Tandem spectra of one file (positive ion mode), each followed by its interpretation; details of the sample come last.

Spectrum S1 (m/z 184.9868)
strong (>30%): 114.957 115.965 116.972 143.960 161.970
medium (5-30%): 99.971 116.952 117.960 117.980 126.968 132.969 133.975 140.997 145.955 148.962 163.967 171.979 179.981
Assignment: Likely inorganic or metal-containing ion. Estimated probability 0.80. tR 14.6 min.

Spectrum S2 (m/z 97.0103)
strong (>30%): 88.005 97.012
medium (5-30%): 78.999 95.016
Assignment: Composition C2H3F2O2+; not identified further. This scan alone may not settle the call. tR 14.7 min.

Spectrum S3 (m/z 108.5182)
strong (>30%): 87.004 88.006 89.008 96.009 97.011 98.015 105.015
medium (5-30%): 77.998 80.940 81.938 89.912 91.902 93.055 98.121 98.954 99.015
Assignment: Unassigned. tR 14.7 min.

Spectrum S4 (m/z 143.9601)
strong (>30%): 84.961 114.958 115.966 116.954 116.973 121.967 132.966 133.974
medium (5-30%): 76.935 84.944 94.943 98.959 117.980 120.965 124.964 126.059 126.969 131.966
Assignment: Likely inorganic or metal-containing ion. Estimated probability 0.80. tR 14.7 min.

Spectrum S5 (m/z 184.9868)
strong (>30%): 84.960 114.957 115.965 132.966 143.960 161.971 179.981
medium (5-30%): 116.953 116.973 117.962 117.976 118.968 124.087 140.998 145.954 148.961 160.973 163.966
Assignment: Likely inorganic or metal-containing ion. Estimated probability 0.80. tR 14.7 min.

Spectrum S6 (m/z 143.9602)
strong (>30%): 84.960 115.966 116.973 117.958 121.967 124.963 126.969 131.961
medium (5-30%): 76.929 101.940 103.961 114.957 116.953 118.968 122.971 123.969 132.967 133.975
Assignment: Likely inorganic or metal-containing ion. Estimated probability 0.80. tR 14.7 min.

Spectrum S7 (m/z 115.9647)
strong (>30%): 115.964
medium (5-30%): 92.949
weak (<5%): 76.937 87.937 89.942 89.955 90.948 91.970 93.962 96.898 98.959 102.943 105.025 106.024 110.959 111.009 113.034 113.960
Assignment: Likely inorganic or metal-containing ion. Estimated probability 0.80. tR 14.7 min.

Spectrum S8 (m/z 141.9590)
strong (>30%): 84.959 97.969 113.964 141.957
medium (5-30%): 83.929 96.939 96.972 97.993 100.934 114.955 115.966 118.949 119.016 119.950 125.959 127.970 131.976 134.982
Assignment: Best ion formula, uncertain: C4NO3S+. This ion alone may not settle the call. tR 14.7 min.

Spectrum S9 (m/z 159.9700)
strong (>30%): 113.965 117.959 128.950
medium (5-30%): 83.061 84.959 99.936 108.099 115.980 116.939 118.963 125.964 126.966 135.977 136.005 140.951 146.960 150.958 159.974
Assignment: Best ion formula, uncertain: C4H2NO4S+. This scan alone may not settle the call. Some main peaks are unassigned, so the spectrum may be mixed. tR 14.7 min.

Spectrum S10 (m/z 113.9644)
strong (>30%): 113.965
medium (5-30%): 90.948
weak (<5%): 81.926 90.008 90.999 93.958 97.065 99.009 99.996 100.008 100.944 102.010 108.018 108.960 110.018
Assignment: Likely inorganic or metal-containing ion. Estimated probability 0.80. tR 14.8 min.

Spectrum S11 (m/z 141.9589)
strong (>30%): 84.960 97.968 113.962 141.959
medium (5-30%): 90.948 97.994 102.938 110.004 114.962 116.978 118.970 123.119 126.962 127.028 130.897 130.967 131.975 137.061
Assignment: Best ion formula, uncertain: C4NO3S+. This ion alone may not settle the call. tR 14.8 min.

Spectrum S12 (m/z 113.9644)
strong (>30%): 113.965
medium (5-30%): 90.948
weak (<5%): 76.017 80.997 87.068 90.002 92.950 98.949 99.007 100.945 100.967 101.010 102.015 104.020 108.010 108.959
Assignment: Likely inorganic or metal-containing ion. Estimated probability 0.80. tR 14.8 min.

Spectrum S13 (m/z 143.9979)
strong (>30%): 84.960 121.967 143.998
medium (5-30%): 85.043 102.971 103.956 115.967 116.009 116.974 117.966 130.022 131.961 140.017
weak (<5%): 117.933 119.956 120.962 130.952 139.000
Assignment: Likely inorganic or metal-containing ion. Estimated probability 0.80. tR 14.8 min.

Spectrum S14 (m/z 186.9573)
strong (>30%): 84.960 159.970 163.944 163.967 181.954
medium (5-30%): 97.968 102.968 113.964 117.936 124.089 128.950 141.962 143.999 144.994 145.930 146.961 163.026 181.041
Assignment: Likely inorganic or metal-containing ion. Estimated probability 0.80. tR 14.8 min.

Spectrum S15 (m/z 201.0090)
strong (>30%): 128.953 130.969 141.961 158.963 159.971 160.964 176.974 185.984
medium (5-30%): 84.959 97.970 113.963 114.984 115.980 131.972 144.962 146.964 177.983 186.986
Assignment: Likely inorganic or metal-containing ion. Estimated probability 0.80. tR 14.8 min.

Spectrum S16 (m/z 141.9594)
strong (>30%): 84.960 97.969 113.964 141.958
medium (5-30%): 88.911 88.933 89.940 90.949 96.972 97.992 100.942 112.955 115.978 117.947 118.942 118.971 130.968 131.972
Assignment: Neutral losses: CO to 113.964, CO2 to 97.969. tR 14.8 min.

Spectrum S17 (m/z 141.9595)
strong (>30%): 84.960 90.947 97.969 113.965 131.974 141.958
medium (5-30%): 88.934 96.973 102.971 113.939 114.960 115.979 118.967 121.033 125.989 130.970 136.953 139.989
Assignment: Best ion formula, uncertain: C4NO3S+. This ion alone may not settle the call. Some main peaks are unassigned, so the spectrum may be mixed. tR 14.8 min.

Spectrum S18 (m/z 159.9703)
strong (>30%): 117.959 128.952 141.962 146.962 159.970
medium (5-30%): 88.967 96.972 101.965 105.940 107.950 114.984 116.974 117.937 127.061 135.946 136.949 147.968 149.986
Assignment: Likely inorganic or metal-containing ion. Estimated probability 0.80. tR 14.8 min.

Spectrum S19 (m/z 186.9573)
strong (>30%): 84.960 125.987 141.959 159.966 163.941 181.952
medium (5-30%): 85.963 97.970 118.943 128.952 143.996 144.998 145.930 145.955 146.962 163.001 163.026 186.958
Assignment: Likely inorganic or metal-containing ion. Estimated probability 0.80. tR 14.8 min.

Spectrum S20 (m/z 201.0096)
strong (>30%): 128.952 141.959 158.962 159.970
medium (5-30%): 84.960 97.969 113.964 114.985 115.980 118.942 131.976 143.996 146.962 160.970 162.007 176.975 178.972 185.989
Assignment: Likely inorganic or metal-containing ion. Estimated probability 0.80. tR 14.8 min.

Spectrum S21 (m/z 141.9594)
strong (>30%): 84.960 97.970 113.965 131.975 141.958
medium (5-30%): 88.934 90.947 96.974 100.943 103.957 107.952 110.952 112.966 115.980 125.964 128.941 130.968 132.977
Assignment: Likely inorganic or metal-containing ion. This scan alone may not settle the call. Estimated probability 0.78. tR 14.8 min.

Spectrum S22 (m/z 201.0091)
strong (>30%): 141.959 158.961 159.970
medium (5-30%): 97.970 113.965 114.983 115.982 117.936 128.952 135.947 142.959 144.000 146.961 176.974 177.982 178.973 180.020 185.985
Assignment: Likely inorganic or metal-containing ion. Estimated probability 0.80. tR 14.8 min.

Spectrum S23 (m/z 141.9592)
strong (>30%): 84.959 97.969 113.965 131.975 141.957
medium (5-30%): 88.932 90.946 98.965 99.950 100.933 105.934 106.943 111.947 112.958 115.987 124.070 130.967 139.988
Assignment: Likely inorganic or metal-containing ion. Estimated probability 0.80. tR 14.9 min.

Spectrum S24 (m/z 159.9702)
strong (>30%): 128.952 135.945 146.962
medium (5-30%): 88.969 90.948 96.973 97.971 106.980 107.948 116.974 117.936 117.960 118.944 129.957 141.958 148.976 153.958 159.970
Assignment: Likely inorganic or metal-containing ion. Estimated probability 0.80. tR 14.9 min.

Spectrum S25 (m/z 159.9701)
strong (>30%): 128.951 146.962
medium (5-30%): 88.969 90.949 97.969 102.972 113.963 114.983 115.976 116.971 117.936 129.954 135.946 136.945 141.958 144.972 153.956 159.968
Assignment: Likely inorganic or metal-containing ion. Estimated probability 0.80. tR 14.9 min.

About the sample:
Sample origin: Homo sapiens
Acquired on: maXis 4G
Preparation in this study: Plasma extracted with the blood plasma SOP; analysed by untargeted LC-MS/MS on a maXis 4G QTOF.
Material: blood plasma
Clinical group: healthy
Data set: Nobel twin study blood plasma
